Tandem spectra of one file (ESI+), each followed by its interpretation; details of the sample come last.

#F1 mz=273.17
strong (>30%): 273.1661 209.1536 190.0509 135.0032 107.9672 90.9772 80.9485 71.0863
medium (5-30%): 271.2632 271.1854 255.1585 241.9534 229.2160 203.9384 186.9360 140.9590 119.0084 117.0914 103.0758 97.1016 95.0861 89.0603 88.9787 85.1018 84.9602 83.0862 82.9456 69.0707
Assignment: By mass alone: 117.0914 C6H13O2+, 103.0758 C5H11O2+, 97.1016 C7H13+, 95.0861 C7H11+, 89.0603 C4H9O2+, 85.1018 C6H13+, 83.0862 C6H11+, 71.0863 C5H11+, 69.0707 C5H9+. Formula: undetermined. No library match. Retention 2.3 min.

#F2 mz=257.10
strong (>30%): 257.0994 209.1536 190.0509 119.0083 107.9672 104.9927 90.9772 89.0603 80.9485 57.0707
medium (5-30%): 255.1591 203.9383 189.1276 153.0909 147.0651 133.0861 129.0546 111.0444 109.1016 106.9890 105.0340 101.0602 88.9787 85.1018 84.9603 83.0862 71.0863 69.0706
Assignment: By mass alone: 101.0602 C5H9O2+, 89.0603 C4H9O2+, 85.1018 C6H13+, 83.0862 C6H11+, 71.0863 C5H11+, 69.0706 C5H9+. Commonly read as 89.0603 (polyethylene glycol unit), though other structures fit. Formula: undetermined. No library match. Retention 2.3 min.

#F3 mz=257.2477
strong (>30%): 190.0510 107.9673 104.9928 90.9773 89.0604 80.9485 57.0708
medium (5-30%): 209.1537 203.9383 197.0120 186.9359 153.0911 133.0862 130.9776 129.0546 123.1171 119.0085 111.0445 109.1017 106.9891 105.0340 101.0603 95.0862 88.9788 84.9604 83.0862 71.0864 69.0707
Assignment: By mass alone: 101.0603 C5H9O2+, 89.0604 C4H9O2+, 83.0862 C6H11+, 71.0864 C5H11+, 69.0707 C5H9+. Commonly read as 89.0604 (polyethylene glycol unit), though other structures fit. Formula: undetermined. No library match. Retention 2.4 min.

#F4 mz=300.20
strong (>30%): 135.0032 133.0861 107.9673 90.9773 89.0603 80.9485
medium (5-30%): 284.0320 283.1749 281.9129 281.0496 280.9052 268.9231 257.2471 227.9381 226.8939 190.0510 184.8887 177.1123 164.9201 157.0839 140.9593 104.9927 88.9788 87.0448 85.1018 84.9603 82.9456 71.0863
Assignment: By mass alone: 89.0603 C4H9O2+, 87.0448 C4H7O2+, 85.1018 C6H13+, 71.0863 C5H11+. Commonly read as 89.0603 (polyethylene glycol unit), though other structures fit. Formula: undetermined. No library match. Retention 2.4 min.

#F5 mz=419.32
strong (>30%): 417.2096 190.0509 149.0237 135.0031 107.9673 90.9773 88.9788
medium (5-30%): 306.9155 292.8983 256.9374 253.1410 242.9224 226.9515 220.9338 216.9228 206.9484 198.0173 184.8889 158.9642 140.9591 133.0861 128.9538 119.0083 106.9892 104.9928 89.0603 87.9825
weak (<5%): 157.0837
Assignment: By mass alone: 89.0603 C4H9O2+. Formula: undetermined. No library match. Retention 2.4 min.

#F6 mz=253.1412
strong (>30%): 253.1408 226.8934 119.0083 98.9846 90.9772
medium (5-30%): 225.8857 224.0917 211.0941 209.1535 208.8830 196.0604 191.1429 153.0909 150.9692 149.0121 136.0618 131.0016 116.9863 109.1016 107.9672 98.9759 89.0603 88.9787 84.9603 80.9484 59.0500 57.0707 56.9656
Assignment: By mass alone: 109.1016 C8H13+, 89.0603 C4H9O2+, 59.0500 C3H7O+, 57.0707 C4H9+. Commonly read as 89.0603 (polyethylene glycol unit), though other structures fit. Formula: undetermined. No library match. Retention 2.4 min.

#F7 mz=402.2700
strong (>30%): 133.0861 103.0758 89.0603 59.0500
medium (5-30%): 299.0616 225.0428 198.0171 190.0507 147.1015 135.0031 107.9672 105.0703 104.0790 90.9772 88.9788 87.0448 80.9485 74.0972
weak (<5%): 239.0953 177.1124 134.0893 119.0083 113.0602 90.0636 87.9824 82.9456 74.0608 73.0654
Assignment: By mass alone: 105.0703 C8H9+, 103.0758 C5H11O2+, 89.0603 C4H9O2+, 87.0448 C4H7O2+, 74.0972 C4H12N+, 59.0500 C3H7O+. Commonly read as 89.0603 (polyethylene glycol unit), though other structures fit. Formula: undetermined. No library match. Retention 2.4 min.

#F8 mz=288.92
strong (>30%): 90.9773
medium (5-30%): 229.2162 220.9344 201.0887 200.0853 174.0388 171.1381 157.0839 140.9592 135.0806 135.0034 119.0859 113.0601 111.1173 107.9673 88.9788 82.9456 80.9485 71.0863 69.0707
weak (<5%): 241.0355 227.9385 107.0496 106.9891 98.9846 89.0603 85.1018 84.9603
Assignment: By mass alone: 71.0863 C5H11+, 69.0707 C5H9+. Formula: undetermined. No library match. Retention 2.4 min.

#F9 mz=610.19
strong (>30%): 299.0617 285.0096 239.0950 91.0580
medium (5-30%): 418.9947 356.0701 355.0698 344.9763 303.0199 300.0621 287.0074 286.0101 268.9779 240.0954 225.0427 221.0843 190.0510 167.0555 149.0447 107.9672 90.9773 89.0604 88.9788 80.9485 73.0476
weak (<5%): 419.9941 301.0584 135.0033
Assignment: Reads as siloxane background ion. (p = 0.95). Retention 2.4 min.

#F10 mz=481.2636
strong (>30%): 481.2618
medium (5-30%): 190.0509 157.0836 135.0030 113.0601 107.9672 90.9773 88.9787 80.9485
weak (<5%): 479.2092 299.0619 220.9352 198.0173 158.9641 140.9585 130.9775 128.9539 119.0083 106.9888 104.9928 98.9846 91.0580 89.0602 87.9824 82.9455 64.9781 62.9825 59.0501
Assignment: By mass alone: 113.0601 C6H9O2+, 89.0602 C4H9O2+. Commonly read as 89.0602 (polyethylene glycol unit), though other structures fit. Formula: undetermined. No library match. Retention 2.4 min.

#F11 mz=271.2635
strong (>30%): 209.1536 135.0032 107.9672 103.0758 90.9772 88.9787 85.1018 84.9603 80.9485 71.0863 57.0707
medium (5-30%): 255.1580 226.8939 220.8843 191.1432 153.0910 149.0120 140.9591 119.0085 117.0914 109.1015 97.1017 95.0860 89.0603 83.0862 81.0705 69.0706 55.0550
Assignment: By mass alone: 117.0914 C6H13O2+, 103.0758 C5H11O2+, 97.1017 C7H13+, 89.0603 C4H9O2+, 85.1018 C6H13+, 83.0862 C6H11+, 71.0863 C5H11+, 69.0706 C5H9+, 55.0550 C4H7+. Commonly read as 89.0603 (polyethylene glycol unit), though other structures fit. Formula: undetermined. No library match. Retention 2.4 min.

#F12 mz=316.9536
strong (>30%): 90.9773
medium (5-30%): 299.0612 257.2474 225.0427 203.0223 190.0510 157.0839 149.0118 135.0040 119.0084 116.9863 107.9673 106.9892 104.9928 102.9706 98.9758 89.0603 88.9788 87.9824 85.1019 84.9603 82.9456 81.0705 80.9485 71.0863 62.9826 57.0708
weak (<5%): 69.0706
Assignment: By mass alone: 89.0603 C4H9O2+, 85.1019 C6H13+, 81.0705 C6H9+, 71.0863 C5H11+. Formula: undetermined. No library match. Retention 2.4 min.

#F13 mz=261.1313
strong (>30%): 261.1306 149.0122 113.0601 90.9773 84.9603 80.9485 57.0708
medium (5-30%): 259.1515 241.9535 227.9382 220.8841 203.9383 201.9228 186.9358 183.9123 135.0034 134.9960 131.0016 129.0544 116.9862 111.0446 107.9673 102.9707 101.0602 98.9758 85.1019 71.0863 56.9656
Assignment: By mass alone: 85.1019 C6H13+, 71.0863 C5H11+. Formula: undetermined. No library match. Retention 2.4 min.

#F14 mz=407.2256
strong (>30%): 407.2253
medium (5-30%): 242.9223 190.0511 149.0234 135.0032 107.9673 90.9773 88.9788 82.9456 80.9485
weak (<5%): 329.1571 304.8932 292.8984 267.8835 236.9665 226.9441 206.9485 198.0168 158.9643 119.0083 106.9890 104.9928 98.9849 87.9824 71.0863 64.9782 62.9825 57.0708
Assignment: By mass alone: 71.0863 C5H11+. Formula: undetermined. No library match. Retention 2.5 min.

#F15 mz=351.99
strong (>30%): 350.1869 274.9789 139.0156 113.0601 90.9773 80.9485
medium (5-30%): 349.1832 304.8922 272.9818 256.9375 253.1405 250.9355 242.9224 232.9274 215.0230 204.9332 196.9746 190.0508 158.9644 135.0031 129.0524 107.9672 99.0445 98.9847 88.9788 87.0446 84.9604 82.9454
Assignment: By mass alone: 113.0601 C6H9O2+, 99.0445 C5H7O2+, 87.0446 C4H7O2+. Formula: undetermined. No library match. Retention 2.5 min.

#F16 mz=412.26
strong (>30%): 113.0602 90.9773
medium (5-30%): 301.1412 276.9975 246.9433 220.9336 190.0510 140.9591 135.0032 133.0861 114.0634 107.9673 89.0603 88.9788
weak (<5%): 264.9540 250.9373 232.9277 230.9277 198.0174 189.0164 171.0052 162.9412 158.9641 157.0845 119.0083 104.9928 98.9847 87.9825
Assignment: By mass alone: 113.0602 C6H9O2+, 89.0603 C4H9O2+. Formula: undetermined. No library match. Retention 2.5 min.

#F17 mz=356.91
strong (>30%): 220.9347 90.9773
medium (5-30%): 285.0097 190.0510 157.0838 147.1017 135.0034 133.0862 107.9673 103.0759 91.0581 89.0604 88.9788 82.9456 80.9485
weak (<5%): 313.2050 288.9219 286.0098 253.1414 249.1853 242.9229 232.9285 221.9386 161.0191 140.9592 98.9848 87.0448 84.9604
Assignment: By mass alone: 103.0759 C5H11O2+, 89.0604 C4H9O2+. Commonly read as 89.0604 (polyethylene glycol unit), though other structures fit. Formula: undetermined. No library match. Retention 2.5 min.

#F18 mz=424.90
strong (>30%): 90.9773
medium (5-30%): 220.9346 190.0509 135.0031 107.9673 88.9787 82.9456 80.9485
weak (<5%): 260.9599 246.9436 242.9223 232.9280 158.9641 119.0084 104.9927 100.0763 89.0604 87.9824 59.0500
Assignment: Reads as inorganic or metal-containing ion. (p = 0.80). Retention 2.5 min.

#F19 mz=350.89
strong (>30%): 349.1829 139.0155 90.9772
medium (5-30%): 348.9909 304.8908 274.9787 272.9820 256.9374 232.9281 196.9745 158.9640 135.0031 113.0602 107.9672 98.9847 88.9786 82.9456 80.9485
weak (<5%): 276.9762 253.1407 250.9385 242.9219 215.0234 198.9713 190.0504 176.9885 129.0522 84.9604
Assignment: Reads as inorganic or metal-containing ion. (p = 0.80). Retention 2.5 min.

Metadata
Sample origin: Theonella swinhoei
Mass spectrometer: Q Exactive
Material: whole sponge
Strain: yellow chemotype
Study: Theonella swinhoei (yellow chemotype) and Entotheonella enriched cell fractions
